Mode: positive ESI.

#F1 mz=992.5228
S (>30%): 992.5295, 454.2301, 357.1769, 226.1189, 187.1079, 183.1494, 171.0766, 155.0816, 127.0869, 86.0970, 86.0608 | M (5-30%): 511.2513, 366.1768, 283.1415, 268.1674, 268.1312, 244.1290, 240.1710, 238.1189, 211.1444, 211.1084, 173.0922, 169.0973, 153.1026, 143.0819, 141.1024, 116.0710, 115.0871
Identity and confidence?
Fragments with one fitting formula: 173.0922 C7H13N2O3+, 171.0766 C7H11N2O3+, 169.0973 C8H13N2O2+, 155.0816 C7H11N2O2+, 153.1026 C8H13N2O+, 143.0819 C6H11N2O2+, 141.1024 C7H13N2O+, 127.0869 C6H11N2O+, 116.0710 C5H10NO2+, 115.0871 C5H11N2O+, 86.0970 C5H12N+, 86.0608 C4H8NO+. Formula: undetermined. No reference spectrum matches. Retention 3.1 min.

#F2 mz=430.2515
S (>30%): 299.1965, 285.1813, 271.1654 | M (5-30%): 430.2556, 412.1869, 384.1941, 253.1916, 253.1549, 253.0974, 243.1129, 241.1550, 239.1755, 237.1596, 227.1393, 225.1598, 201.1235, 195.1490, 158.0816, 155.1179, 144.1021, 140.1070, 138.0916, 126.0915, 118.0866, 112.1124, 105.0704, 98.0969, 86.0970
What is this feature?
Fragments with one fitting formula: 158.0816 C7H12NO3+, 155.1179 C8H15N2O+, 144.1021 C7H14NO2+, 140.1070 C8H14NO+, 138.0916 C8H12NO+, 126.0915 C7H12NO+, 118.0866 C5H12NO2+, 112.1124 C7H14N+, 105.0704 C8H9+, 98.0969 C6H12N+, 86.0970 C5H12N+. Formula: undetermined. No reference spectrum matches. Retention 5.0 min.

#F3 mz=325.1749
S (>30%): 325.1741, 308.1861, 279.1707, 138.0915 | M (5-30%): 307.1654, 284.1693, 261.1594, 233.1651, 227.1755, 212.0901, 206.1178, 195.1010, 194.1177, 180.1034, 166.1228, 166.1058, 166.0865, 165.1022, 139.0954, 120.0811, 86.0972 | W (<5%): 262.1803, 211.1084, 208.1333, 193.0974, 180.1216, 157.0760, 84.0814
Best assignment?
Losses from the precursor: H2O to 307.1654, CH2O2 to 279.1707. Fragments with one fitting formula: 166.1228 C10H16NO+, 138.0915 C8H12NO+, 120.0811 C8H10N+, 86.0972 C5H12N+. Formula: undetermined. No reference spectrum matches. Retention 4.3 min.

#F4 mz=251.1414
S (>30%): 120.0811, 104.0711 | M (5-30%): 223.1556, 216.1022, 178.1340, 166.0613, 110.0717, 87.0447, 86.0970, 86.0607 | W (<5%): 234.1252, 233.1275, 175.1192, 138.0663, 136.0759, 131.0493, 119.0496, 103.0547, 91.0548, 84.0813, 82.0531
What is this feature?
Fragments with one fitting formula: 104.0711 C4H10NO2+, 87.0447 C4H7O2+, 86.0970 C5H12N+, 86.0607 C4H8NO+. Formula: undetermined. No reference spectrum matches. Retention 1.3 min.

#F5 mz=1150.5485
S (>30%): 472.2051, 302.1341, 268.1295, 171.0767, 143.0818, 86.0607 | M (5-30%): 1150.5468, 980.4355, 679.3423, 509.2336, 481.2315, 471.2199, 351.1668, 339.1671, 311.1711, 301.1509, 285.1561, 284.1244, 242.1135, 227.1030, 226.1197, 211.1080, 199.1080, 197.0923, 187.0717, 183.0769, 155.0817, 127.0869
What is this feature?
Fragments with one fitting formula: 171.0767 C7H11N2O3+, 155.0817 C7H11N2O2+, 143.0818 C6H11N2O2+, 127.0869 C6H11N2O+, 86.0607 C4H8NO+. Formula: undetermined. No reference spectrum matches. Retention 2.6 min.

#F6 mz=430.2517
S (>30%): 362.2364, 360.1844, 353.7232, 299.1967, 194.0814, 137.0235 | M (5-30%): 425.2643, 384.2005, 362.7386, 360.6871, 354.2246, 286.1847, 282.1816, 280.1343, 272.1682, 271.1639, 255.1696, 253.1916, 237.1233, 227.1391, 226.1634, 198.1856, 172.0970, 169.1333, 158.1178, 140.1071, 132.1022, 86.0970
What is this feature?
Fragments with one fitting formula: 172.0970 C8H14NO3+, 158.1178 C8H16NO2+, 140.1071 C8H14NO+, 132.1022 C6H14NO2+, 86.0970 C5H12N+. Formula: undetermined. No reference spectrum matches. Retention 4.4 min.

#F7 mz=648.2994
S (>30%): 648.2992 [C29H42N7O10+ (precursor)], 389.1823, 361.1873, 260.1243 [C10H18N3O5+], 242.1137 [C10H16N3O4+], 171.0766 [C7H11N2O3+], 86.0607 [C4H8NO+] | M (5-30%): 318.1453 [C16H20N3O4+], 290.1501 [C15H20N3O3+], 189.0871 [C7H13N2O4+], 185.0923 [C8H13N2O3+], 177.1023 [C10H13N2O+], 169.1336 [C9H17N2O+], 157.0973 [C7H13N2O2+], 155.0817 [C7H11N2O2+], 143.0817 [C6H11N2O2+], 129.1026 [C6H13N2O+], 127.0870 [C6H11N2O+], 120.0811 [C8H10N+], 86.0971 [C5H12N+] | W (<5%): 442.2309 [C19H32N5O7+], 286.1407, 224.1031 [C10H14N3O3+], 188.1028, 173.1284, 147.0761 [C5H11N2O3+], 116.0711, 84.0815
What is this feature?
C29H42N7O10+; most likely C29H41N7O10 as [M+H]+. No structure assigned. Confidence 0.84. Retention 2.6 min.

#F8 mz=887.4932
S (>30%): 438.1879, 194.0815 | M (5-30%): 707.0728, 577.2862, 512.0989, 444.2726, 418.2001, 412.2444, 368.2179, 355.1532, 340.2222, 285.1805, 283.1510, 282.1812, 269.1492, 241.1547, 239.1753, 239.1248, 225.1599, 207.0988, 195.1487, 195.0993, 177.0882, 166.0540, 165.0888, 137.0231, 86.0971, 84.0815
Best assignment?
Fragments with one fitting formula: 86.0971 C5H12N+, 84.0815 C5H10N+. Formula: undetermined. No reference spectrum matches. Retention 5.2 min.

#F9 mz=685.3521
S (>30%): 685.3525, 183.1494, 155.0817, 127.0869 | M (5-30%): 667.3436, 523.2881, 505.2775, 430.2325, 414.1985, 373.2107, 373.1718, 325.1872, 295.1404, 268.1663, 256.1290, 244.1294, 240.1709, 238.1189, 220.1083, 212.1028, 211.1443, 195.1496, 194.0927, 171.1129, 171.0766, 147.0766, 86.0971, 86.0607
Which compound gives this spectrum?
Losses from the precursor: H2O to 667.3436. Fragments with one fitting formula: 171.1129 C8H15N2O2+, 171.0766 C7H11N2O3+, 155.0817 C7H11N2O2+, 147.0766 C5H11N2O3+, 127.0869 C6H11N2O+, 86.0971 C5H12N+, 86.0607 C4H8NO+. Candidate ion formulas, none certain: C29H49N8O11+ (score 0.16, explains 100%). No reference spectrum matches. Retention 2.3 min.

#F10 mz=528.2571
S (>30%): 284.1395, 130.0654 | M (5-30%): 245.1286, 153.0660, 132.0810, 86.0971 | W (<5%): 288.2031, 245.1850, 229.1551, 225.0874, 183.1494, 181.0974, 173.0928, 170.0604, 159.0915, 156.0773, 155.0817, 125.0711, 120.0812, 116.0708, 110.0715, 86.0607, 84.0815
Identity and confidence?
Fragments with one fitting formula: 153.0660 C7H9N2O2+, 132.0810 C9H10N+, 130.0654 C9H8N+, 86.0971 C5H12N+. Formula: undetermined. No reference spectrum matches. Retention 3.7 min.

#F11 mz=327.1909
S (>30%): 281.1864 [C15H25N2O3+ (CH2O2 lost)], 170.1177 [C9H16NO2+], 168.1021 [C9H14NO2+], 86.0970 [C5H12N+] | M (5-30%): 327.1909 [C16H27N2O5+ (precursor)], 309.1808 [C16H25N2O4+ (H2O lost)], 225.1233 [C11H17N2O3+], 213.1235 [C10H17N2O3+], 210.1126 [C11H16NO3+], 196.1334 [C11H18NO2+], 196.0970 [C10H14NO3+], 182.1178 [C10H16NO2+], 178.0865 [C10H12NO2+], 168.1384 [C10H18NO+], 152.1071 [C9H14NO+], 152.0708 [C8H10NO2+], 150.0916 [C9H12NO+], 140.1071 [C8H14NO+], 137.0236 [C7H5O3+], 132.1021 [C6H14NO2+], 128.1073 [C7H14NO+], 124.1123 [C8H14N+], 114.0554 [C5H8NO2+], 84.0451 [C4H6NO+] | W (<5%): 263.1757 [C15H23N2O2+ (CH2O2 + H2O lost)], 197.1283, 130.0864, 98.9847
Which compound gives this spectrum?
C16H27N2O5+; most likely C16H26N2O5 as [M+H]+. No structure assigned. Confidence 0.86. Retention 5.0 min.

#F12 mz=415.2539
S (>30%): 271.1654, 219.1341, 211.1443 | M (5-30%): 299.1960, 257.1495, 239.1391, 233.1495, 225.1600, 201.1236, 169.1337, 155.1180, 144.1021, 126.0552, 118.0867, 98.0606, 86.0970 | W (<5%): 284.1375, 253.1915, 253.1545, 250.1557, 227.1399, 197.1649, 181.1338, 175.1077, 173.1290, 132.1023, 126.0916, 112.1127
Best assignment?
Fragments with one fitting formula: 169.1337 C9H17N2O+, 155.1180 C8H15N2O+, 144.1021 C7H14NO2+, 126.0552 C6H8NO2+, 118.0867 C5H12NO2+, 98.0606 C5H8NO+, 86.0970 C5H12N+. Formula: undetermined. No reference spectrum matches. Retention 4.2 min.

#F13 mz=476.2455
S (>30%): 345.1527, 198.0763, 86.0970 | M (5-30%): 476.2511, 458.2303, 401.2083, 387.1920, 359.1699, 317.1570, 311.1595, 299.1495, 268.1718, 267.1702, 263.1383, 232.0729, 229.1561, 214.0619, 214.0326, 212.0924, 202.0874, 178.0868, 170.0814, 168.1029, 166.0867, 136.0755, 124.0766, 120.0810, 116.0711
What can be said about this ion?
Fragments with one fitting formula: 170.0814 C8H12NO3+, 168.1029 C9H14NO2+, 166.0867 C9H12NO2+, 120.0810 C8H10N+, 116.0711 C5H10NO2+, 86.0970 C5H12N+. Formula: undetermined. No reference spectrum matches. Retention 4.8 min.

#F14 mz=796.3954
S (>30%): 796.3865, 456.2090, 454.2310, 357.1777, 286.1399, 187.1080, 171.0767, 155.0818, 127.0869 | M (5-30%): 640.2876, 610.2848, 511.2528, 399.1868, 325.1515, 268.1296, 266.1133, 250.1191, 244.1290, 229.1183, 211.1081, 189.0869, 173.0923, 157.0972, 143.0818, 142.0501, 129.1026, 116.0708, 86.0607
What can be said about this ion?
Fragments with one fitting formula: 173.0923 C7H13N2O3+, 171.0767 C7H11N2O3+, 157.0972 C7H13N2O2+, 155.0818 C7H11N2O2+, 143.0818 C6H11N2O2+, 142.0501 C6H8NO3+, 129.1026 C6H13N2O+, 127.0869 C6H11N2O+, 116.0708 C5H10NO2+, 86.0607 C4H8NO+. Formula: undetermined. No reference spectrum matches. Retention 1.8 min.

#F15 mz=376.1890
S (>30%): 376.1875 [C19H26N3O5+ (precursor)], 202.0864 [C12H12NO2+] | M (5-30%): 230.0813 [C13H12NO3+], 213.1235 [C10H17N2O3+], 167.1180 [C9H15N2O+], 129.1025 [C6H13N2O+], 107.0496 [C7H7O+], 84.0814 [C5H10N+] | W (<5%): 358.1758, 279.1351, 261.1242, 233.1293 [C13H17N2O2+], 217.1335, 204.1020, 183.1493, 174.0914 [C11H12NO+], 147.1129, 136.0759 [C8H10NO+], 130.0865, 116.0710, 101.1078, 96.0449, 86.0971
What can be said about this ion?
Best ion formula, uncertain: C19H26N3O5+. Confidence 0.81. Retention 1.3 min.

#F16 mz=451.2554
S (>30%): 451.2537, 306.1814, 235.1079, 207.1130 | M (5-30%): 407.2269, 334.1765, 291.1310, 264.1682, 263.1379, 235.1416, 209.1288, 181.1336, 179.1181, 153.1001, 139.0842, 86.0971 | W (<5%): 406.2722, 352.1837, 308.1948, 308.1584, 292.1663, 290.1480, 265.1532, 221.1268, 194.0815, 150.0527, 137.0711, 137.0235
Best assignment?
Fragments with one fitting formula: 86.0971 C5H12N+. Candidate ion formulas, none certain: C22H35N4O6+ (score 0.08, explains 78%). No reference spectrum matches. Retention 4.5 min.

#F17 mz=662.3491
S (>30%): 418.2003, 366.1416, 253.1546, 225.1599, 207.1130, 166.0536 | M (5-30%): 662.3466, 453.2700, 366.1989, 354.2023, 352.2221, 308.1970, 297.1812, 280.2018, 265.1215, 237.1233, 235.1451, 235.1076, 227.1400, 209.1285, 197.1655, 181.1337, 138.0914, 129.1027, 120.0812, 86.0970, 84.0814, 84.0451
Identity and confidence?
Fragments with one fitting formula: 138.0914 C8H12NO+, 129.1027 C6H13N2O+, 120.0812 C8H10N+, 86.0970 C5H12N+, 84.0814 C5H10N+, 84.0451 C4H6NO+. Formula: undetermined. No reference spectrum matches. Retention 4.8 min.

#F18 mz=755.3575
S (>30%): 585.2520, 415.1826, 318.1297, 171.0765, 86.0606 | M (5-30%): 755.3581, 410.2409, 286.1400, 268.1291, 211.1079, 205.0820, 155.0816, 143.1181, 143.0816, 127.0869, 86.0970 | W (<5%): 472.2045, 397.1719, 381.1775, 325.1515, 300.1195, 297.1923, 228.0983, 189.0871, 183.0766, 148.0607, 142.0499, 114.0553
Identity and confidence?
Fragments with one fitting formula: 171.0765 C7H11N2O3+, 155.0816 C7H11N2O2+, 143.1181 C7H15N2O+, 143.0816 C6H11N2O2+, 127.0869 C6H11N2O+, 86.0970 C5H12N+, 86.0606 C4H8NO+. Formula: undetermined. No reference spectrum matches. Retention 2.2 min.

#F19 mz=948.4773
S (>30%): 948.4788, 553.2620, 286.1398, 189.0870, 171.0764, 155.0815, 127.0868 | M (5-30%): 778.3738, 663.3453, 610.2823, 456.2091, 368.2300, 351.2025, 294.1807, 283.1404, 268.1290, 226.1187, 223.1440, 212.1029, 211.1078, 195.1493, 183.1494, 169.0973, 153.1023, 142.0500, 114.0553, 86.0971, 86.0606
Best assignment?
Fragments with one fitting formula: 171.0764 C7H11N2O3+, 169.0973 C8H13N2O2+, 155.0815 C7H11N2O2+, 153.1023 C8H13N2O+, 142.0500 C6H8NO3+, 127.0868 C6H11N2O+, 114.0553 C5H8NO2+, 86.0971 C5H12N+, 86.0606 C4H8NO+. Formula: undetermined. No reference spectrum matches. Retention 2.5 min.

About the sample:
Organism: Alteromonas
Mass spectrometer: Q Exactive
Sample metadata: medium: iron-free medium; genotype: wild type; extract: PPL SPE, not acidified
Data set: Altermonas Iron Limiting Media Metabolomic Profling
